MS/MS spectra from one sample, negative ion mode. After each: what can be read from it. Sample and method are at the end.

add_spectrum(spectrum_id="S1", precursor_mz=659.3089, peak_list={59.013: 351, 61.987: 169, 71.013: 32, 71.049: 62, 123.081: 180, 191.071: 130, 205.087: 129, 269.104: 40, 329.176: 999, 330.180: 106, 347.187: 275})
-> Ion formula probably C36H43N4O8-. Collision energy 27.5.
Fragment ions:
- 123.081: C6H9N3-•
- 191.071: C11H11O3-
- 205.087: C12H13O3-
- 269.104: C13H17O6-
- 329.176: C20H25O4-
- 347.187: C20H27O5-

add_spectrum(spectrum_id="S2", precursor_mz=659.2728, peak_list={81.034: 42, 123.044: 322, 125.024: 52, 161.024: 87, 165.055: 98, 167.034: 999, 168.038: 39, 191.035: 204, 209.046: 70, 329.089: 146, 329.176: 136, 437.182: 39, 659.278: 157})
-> Candidate ion formulas, none certain: C35H39N4O9- 0.11. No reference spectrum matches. Collision energy 27.5.

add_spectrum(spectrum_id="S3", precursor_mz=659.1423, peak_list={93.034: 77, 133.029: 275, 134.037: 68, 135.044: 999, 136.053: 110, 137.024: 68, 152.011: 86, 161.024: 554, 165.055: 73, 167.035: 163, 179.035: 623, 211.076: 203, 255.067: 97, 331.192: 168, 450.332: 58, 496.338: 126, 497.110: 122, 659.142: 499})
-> Ion C34H27O14-, likely [M-H]- of C34H28O14; structure open. Collision energy 27.5.
Fragment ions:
- 133.029: C8H5O2-
- 135.044: C8H7O2-
- 136.053: C8H8O2-•
- 137.024: C7H5O3-
- 161.024: C9H5O3-
- 165.055: C9H9O3-
- 167.035: C8H7O4-
- 179.035: C9H7O4-
- 211.076: C14H11O2-
- 255.067: C15H11O4-
- 497.110: C25H21O11-
- 659.142: precursor

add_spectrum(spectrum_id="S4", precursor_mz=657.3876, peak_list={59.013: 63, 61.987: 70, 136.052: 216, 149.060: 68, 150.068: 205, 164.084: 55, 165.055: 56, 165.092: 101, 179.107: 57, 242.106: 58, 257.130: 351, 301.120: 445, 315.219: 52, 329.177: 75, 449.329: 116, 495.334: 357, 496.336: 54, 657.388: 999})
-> Candidate ion formulas, none certain: C35H53N4O8- 0.12. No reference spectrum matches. Collision energy 27.5.

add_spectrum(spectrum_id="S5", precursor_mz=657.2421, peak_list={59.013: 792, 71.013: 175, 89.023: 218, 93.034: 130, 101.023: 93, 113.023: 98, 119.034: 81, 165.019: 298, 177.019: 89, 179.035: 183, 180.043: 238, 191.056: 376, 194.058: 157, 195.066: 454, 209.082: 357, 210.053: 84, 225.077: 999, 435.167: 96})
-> [M+CH3COO]- of C28H38O14; a weak lead is COc1cc(C=CCO)cc(OC)c1OC(CO)C(O)c1cc(OC)c(OC2OC(CO)C(O)C(O)C2O)c(OC)c1 or something close to it. Collision energy 27.5.
Fragment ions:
- 119.034: C4H7O4-
- 165.019: C8H5O4-
- 177.019: C9H5O4-
- 179.035: C9H7O4-
- 180.043: C9H8O4-•
- 191.056: C7H11O6-
- 194.058: C10H10O4-•
- 195.066: C10H11O4-
- 209.082: C11H13O4-
- 225.077: C11H13O5-
- 435.167: C22H27O9-
Candidates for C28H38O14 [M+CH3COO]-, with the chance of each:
- COc1cc(C=CCO)cc(OC)c1OC(CO)C(O)c1cc(OC)c(OC2OC(CO)C(O)C(O)C2O)c(OC)c1 (0.19)
- other (0.81)

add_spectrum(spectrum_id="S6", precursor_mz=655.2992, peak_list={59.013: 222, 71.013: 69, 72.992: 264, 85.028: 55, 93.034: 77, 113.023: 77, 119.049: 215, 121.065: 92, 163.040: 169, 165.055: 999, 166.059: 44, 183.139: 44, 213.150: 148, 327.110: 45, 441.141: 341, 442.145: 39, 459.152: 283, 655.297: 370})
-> Ion formula probably C33H43N4O10-. Collision energy 27.5.
Fragment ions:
- 119.049: C6H5N3-•
- 163.040: C9H7O3-
- 165.055: C9H9O3-
- 183.139: C11H19O2-
- 213.150: C12H21O3-
- 441.141: C21H21N4O7-
- 459.152: C21H23N4O8-
- 655.297: precursor

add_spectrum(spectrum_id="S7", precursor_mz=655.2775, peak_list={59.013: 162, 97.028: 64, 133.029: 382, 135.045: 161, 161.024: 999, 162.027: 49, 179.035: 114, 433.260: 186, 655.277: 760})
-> Candidate ion formulas, none certain: C36H39N4O8- 0.10. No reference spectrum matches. Collision energy 27.5.

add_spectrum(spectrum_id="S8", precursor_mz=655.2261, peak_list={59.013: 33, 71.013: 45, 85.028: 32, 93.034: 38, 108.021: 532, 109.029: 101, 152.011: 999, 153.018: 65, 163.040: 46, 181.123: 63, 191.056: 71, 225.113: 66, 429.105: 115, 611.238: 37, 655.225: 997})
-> Candidate ion formulas, none certain: C30H30F3N8O6- 0.79; C31H35N4O12- 0.20. Top candidate: [M-H]- of C30H31F3N8O6. Assuming C30H30F3N8O6-: peaks explained: 225.113 C12H17O4-, 109.029 C6H5O2-. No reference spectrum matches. Collision energy 27.5.

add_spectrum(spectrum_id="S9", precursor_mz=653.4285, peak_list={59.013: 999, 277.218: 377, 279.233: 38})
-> Candidate ion formulas, none certain: C37H57N4O6- 0.11. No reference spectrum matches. Collision energy 27.5.

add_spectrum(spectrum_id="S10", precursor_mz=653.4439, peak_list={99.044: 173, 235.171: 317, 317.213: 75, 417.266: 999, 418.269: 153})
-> Candidate ion formulas, none certain: C41H57N4O3- 0.12. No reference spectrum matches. Collision energy 27.5.

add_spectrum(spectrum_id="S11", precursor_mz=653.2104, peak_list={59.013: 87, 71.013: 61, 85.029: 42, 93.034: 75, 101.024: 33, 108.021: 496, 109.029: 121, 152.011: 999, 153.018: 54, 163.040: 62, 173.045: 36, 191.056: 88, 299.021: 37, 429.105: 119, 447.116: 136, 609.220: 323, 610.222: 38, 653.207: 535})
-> Ion formula probably C30H37O16-. Collision energy 27.5.
Fragment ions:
- 109.029: C6H5O2-
- 152.011: C7H4O4-•
- 163.040: C9H7O3-
- 191.056: C7H11O6-
- 429.105: C18H21O12-
- 447.116: C18H23O13-
- 609.220: C29H37O14- (CO2 lost)
- 653.207: precursor

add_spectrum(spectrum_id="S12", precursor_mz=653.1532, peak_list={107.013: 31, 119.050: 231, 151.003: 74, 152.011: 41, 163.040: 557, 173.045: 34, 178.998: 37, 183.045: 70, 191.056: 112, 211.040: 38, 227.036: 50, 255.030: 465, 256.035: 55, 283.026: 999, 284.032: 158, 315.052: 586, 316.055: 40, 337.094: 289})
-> Ion formula probably C32H29O15-. Collision energy 27.5.
Fragment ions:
- 119.050: C8H7O-
- 163.040: C9H7O3-
- 183.045: C12H7O2-
- 191.056: C7H11O6-
- 227.036: C13H7O4-
- 315.052: C16H11O7-
- 337.094: C16H17O8-

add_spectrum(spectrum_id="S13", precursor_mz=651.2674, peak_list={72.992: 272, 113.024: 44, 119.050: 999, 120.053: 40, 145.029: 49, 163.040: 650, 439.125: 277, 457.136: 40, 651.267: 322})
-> Ion formula probably C32H43O14-. Collision energy 27.5.

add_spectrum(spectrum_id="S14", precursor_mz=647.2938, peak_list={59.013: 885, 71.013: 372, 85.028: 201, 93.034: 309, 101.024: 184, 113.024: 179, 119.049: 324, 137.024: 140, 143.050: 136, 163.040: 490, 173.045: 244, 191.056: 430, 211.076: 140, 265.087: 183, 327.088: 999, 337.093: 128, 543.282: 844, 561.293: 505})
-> Losses from the precursor: C3H2O3 to 561.293. Formula: undetermined. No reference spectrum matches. Collision energy 27.5.

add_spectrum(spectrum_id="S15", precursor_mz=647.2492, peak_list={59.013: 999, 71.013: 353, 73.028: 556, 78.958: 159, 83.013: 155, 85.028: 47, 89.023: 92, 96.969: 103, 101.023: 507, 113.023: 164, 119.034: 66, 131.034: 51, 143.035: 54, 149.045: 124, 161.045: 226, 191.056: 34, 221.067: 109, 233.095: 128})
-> Ion formula probably C33H39N6O4S2-. Collision energy 27.5.
Fragment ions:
- 113.023: C3H3N3O2-•
- 143.035: C6H7O4-

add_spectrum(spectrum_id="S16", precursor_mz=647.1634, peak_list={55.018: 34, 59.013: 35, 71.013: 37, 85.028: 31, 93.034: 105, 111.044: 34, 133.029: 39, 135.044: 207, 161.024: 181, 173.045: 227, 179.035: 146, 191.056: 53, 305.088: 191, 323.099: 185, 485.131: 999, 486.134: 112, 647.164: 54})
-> Ion formula probably C30H31O16-. Collision energy 27.5.
Fragment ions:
- 135.044: C8H7O2-
- 161.024: C9H5O3-
- 173.045: C7H9O5-
- 179.035: C9H7O4-
- 191.056: C7H11O6-
- 305.088: C12H17O9-
- 323.099: C12H19O10-
- 485.131: C21H25O13-
- 647.164: precursor

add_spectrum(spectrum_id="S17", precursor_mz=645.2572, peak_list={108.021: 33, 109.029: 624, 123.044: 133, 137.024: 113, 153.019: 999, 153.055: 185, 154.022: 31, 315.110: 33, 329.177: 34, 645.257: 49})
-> Candidate ion formulas, none certain: C34H37N4O9- 0.11. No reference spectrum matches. Collision energy 27.5.

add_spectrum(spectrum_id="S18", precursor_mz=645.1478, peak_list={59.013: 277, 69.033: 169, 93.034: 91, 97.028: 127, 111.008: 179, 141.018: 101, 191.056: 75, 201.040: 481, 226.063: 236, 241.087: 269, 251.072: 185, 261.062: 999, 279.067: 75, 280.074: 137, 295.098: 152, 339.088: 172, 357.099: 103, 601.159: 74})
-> Candidate ion formulas, none certain: C31H25N4O12- 0.10. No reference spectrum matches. Collision energy 27.5.

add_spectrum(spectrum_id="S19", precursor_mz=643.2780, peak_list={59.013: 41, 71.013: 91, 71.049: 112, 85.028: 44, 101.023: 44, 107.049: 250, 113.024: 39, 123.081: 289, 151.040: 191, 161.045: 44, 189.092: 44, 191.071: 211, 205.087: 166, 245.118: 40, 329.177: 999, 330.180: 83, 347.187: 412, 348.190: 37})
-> Candidate ion formulas, none certain: C35H39N4O8- 0.08. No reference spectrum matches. Collision energy 27.5.

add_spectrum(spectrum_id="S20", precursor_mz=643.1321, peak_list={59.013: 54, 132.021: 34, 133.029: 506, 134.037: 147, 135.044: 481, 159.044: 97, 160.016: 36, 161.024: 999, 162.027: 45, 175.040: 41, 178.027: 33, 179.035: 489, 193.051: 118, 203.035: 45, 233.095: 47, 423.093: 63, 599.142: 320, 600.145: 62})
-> Formula: undetermined. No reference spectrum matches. Collision energy 27.5.

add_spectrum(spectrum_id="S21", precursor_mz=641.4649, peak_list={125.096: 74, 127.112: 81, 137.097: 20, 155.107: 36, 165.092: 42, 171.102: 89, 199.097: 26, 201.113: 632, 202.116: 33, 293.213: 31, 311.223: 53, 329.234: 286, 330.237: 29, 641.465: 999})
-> Candidate ion formulas, none certain: C37H61N4O5- 0.13. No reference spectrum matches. Collision energy 27.5.

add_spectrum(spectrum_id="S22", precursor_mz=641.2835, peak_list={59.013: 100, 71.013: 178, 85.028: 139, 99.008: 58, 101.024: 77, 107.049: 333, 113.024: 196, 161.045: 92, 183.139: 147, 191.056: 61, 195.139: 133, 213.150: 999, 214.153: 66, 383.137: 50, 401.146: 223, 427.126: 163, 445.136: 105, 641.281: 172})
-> Ion formula probably C32H41N4O10-. Collision energy 27.5.
Fragment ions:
- 107.049: C5H5N3-•
- 113.024: C3H3N3O2-•
- 161.045: C6H9O5-
- 183.139: C11H19O2-
- 191.056: C7H11O6-
- 195.139: C12H19O2-
- 213.150: C12H21O3-
- 427.126: C20H19N4O7-
- 445.136: C20H21N4O8-
- 641.281: precursor

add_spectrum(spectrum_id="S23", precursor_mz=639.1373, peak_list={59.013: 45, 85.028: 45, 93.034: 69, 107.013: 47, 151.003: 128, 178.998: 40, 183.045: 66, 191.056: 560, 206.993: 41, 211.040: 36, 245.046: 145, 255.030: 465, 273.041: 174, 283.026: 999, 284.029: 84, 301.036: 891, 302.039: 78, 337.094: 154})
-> Ion C31H27O15-, likely [M-H]- of C31H28O15; structure open. Collision energy 27.5.
Fragment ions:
- 183.045: C12H7O2-
- 191.056: C7H11O6-
- 245.046: C13H9O5-
- 273.041: C14H9O6-
- 301.036: C15H9O7-
- 337.094: C16H17O8-

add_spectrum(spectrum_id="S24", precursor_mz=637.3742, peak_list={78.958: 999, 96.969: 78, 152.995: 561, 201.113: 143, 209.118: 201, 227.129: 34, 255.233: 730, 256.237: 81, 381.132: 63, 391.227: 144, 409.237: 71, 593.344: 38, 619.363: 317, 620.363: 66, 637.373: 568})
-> Ion formula C31H58O11P-; adduct and structure open. Likely class: Glycerophospholipids. Collision energy 27.5.
Fragment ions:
- 152.995: C3H6O5P-
- 201.113: C10H17O4-
- 209.118: C12H17O3-
- 255.233: C16H31O2-
- 381.132: C15H26O9P-
- 391.227: C19H36O6P-
- 409.237: C19H38O7P-
- 619.363: C31H56O10P- (H2O lost)
- 637.373: precursor

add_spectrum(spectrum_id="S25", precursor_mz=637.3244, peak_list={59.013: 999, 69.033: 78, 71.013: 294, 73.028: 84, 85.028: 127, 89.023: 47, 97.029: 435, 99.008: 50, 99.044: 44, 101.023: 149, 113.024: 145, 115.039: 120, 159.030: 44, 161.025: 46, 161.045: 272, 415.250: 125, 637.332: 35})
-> Ion formula probably C34H45N4O8-. Collision energy 27.5.
Fragment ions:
- 97.029: C3H3N3O-•
- 113.024: C3H3N3O2-•
- 159.030: C6H7O5-
- 161.025: C9H5O3-
- 637.332: precursor

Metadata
Organism listed for the study: Solidago canadensis
Instrument: Q Exactive
Project: Reference metabolome of Solidago canadensis, several tissues, redundant spectra removed
